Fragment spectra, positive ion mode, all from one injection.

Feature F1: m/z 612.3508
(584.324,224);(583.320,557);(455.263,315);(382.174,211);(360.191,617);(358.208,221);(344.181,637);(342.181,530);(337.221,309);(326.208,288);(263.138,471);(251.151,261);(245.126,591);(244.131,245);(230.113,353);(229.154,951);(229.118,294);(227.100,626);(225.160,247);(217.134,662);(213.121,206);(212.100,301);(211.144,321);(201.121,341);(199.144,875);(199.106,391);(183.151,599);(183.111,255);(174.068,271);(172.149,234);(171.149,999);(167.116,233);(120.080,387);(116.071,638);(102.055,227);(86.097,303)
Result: Low-mass fragments fit 116.071 C5H10NO2+, 102.055 C4H8NO2+, 86.097 C5H12N+. Formula: undetermined. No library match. RT 257 s.

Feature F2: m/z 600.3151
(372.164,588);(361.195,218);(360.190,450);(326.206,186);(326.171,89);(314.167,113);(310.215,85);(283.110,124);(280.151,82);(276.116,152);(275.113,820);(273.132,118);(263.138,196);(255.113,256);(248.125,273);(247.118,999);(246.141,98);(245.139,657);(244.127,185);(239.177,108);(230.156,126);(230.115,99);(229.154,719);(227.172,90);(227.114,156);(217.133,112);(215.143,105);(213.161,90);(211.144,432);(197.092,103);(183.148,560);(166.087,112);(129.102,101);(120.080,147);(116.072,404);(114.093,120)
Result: Fragments: 255.113 C15H15N2O2+, 229.154 C11H21N2O3+, 211.144 C11H19N2O2+, 183.148 C10H19N2O+, 120.080 C8H10N+, 116.072 C5H10NO2+. Best ion formula, uncertain: C29H42N7O7+. RT 265 s.

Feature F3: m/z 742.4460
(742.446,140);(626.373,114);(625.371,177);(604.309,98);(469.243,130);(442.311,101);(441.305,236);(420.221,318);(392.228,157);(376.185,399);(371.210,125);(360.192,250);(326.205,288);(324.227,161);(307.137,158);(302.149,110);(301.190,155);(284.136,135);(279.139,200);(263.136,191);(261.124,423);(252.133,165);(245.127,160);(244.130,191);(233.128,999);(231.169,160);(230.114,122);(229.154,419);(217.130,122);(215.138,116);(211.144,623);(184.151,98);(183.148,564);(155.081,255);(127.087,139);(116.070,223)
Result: [M+H]+ of C38H59N7O8; a weak lead is CCC(C)C(NC(=O)C(NC(=O)C1CCCN1C(=O)C(Cc1ccccc1)NC(=O)C1CCCN1C(=O)CN)C(C)CC)C(=O)NC(C(=O)O)C(C)C or something close to it. This scan alone may not settle the call. RT 257 s.
Structure candidates for C38H59N7O8 [M+H]+, most likely first: CCC(C)C(NC(=O)C(NC(=O)C1CCCN1C(=O)C(Cc1ccccc1)NC(=O)C1CCCN1C(=O)CN)C(C)CC)C(=O)NC(C(=O)O)C(C)C, p=0.21; CCC(C)C(NC(=O)C1CCCN1C(=O)C(Cc1ccccc1)NC(=O)C1CCCN1C(=O)CN)C(=O)NC(CC(C)C)C(=O)NC(C(=O)O)C(C)C, p=0.16; other, p=0.63

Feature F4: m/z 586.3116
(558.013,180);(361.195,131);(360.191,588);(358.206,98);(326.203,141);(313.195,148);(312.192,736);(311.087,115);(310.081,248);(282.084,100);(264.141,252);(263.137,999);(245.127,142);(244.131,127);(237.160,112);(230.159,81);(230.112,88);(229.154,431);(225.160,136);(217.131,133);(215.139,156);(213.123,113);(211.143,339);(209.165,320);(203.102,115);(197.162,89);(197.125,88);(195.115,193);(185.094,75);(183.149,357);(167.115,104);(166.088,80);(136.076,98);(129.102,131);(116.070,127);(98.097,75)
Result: Best ion formula, uncertain: C26H44N5O10+. This scan alone may not settle the call. RT 255 s.

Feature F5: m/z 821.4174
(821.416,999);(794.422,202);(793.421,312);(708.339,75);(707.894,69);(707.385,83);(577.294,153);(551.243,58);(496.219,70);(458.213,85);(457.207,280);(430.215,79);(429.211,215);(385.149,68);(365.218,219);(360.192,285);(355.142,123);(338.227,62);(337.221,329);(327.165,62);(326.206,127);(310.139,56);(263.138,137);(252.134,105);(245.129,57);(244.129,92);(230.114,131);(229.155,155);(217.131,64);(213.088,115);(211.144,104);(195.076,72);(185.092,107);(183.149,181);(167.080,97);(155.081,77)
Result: Neutral losses: CO to 793.421. Fragment formulas: 252.134 C12H18N3O3+, 211.144 C11H19N2O2+, 183.149 C10H19N2O+, 155.081 C7H11N2O2+. Ion C41H57N8O10+, likely [M+H]+ of C41H56N8O10; structure open. RT 267 s.

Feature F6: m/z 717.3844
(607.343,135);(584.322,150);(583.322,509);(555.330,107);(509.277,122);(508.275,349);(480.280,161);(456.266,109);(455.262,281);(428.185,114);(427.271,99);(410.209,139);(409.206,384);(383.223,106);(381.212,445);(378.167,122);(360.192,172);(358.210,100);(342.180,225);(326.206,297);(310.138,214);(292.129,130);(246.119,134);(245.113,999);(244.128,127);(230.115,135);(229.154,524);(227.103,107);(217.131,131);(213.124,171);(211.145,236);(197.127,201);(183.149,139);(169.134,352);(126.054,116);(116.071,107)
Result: Neutral losses: C6H10O5 to 555.330. Low-mass fragments fit 116.071 C5H10NO2+. Formula: undetermined. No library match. RT 263 s.

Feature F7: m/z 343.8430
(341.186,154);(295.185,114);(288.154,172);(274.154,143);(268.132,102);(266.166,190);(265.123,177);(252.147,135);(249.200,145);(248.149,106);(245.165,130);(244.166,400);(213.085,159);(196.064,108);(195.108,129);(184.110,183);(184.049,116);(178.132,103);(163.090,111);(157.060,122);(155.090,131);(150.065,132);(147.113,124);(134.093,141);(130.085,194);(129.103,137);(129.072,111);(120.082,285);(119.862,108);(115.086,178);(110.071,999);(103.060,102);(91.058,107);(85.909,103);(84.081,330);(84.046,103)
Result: Low-mass fragments fit 115.086 C5H11N2O+, 84.081 C5H10N+, 84.046 C4H6NO+. Formula: undetermined. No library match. RT 265 s.

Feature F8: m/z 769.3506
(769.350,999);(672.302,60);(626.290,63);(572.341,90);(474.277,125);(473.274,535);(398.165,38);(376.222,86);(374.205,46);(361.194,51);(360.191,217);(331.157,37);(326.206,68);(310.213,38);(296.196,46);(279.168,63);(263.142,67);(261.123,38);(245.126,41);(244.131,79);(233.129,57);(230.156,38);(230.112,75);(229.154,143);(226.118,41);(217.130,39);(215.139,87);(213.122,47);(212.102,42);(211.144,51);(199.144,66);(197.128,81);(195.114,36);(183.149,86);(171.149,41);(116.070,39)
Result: Ion C39H50N6NaO9+, likely [M+Na]+ of C39H50N6O9; structure open. This ion alone may not settle the call. RT 258 s.

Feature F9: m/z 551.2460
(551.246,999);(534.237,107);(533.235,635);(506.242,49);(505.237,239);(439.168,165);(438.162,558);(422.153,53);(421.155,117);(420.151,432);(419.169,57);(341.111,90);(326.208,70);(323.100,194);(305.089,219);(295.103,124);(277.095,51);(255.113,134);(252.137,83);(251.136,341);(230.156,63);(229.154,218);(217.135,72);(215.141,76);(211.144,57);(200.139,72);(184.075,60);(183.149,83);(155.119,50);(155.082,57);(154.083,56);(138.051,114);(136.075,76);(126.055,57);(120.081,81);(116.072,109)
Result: Neutral losses: H2O to 533.235, CH2O2 to 505.237. Ion C27H36N4NaO7+, likely [M+Na]+ of C27H36N4O7; structure open. This scan alone may not settle the call. RT 266 s.

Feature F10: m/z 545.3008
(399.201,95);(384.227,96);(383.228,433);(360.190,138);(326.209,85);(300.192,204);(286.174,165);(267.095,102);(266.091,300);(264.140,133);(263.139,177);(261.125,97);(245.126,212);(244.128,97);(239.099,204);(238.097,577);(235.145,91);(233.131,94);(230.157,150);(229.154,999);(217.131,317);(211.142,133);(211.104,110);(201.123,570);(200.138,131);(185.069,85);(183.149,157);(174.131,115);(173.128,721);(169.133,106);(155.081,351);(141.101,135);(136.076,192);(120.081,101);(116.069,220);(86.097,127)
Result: Low-mass fragments fit 116.069 C5H10NO2+, 86.097 C5H12N+. Formula: undetermined. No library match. RT 260 s.

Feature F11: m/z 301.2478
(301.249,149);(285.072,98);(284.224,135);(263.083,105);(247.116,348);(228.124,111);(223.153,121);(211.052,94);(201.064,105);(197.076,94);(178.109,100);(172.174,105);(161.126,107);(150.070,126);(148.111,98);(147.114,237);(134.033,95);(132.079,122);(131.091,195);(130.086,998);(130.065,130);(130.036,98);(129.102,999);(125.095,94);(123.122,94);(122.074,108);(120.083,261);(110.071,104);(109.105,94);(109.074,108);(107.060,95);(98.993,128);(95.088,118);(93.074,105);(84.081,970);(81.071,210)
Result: Neutral losses: NH3 to 284.224. Fragments: 130.086 C6H12NO2+, 129.102 C6H13N2O+, 84.081 C5H10N+. [M+H]+ of C16H32N2O3; a weak lead is Lys-C10:0, CCCCCCCCCC(=O)NC(CCCCN)C(=O)O or something close to it. RT 267 s.
Structure candidates for C16H32N2O3 [M+H]+, most likely first: Lys-C10:0, CCCCCCCCCC(=O)NC(CCCCN)C(=O)O, p=0.31; C10:0 N-Acyl Lysine, CCCCCCCCCC(=O)NCCCCC(N)C(=O)O, p=0.06; other, p=0.63

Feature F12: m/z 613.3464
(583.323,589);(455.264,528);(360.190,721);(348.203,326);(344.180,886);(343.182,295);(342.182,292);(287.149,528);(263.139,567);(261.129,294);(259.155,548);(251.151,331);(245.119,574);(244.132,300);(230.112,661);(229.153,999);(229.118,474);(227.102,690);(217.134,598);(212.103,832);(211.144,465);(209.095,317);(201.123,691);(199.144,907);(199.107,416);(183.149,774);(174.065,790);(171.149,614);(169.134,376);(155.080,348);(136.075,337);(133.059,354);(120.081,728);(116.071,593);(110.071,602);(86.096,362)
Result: Low-mass fragments fit 116.071 C5H10NO2+, 86.096 C5H12N+. Formula: undetermined. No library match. RT 255 s.

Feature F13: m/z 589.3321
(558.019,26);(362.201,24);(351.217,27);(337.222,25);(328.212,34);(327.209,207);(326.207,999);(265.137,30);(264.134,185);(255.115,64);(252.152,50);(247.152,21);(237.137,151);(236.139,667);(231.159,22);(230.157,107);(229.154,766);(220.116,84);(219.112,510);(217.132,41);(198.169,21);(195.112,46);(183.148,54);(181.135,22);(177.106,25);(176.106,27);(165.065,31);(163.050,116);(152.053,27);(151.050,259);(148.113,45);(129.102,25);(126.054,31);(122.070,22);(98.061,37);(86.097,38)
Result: Fragments: 236.139 C12H18N3O2+, 229.154 C11H21N2O3+, 219.112 C12H15N2O2+, 151.050 C7H7N2O2+. Ion C29H45N6O7+, likely [M+H]+ of C29H44N6O7; structure open. RT 266 s.

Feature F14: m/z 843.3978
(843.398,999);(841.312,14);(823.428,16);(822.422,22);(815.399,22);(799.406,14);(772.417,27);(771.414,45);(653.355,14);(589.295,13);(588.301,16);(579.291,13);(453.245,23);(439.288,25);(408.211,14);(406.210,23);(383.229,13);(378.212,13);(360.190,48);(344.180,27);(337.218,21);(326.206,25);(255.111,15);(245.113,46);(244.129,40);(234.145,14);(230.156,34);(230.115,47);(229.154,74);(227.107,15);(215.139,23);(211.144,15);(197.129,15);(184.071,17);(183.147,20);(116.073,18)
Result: Neutral losses: CO to 815.399, CO2 to 799.406. Ion C41H56N8NaO10+, likely [M+Na]+ of C41H56N8O10; structure open. This ion alone may not settle the call. RT 267 s.

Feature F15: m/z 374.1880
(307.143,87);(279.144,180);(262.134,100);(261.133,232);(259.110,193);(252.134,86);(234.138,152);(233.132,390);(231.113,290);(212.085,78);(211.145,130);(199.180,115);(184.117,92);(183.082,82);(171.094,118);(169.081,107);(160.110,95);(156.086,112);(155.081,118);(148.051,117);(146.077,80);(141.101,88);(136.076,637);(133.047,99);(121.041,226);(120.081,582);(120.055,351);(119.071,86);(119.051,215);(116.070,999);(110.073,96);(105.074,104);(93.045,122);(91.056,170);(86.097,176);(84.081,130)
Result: Low-mass fragments fit 116.070 C5H10NO2+, 86.097 C5H12N+, 84.081 C5H10N+. Formula: undetermined. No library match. RT 256 s.

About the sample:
Source given for the study: environmental samples
Mass spectrometer: maXis
Study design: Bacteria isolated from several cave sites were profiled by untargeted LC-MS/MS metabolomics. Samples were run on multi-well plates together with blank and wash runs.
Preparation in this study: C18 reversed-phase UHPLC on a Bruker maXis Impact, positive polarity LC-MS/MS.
Setting: cave
Material: bacterial isolate
Study: Cave Bacteria Metabolic Profiling
Tags: Cave Bacteria
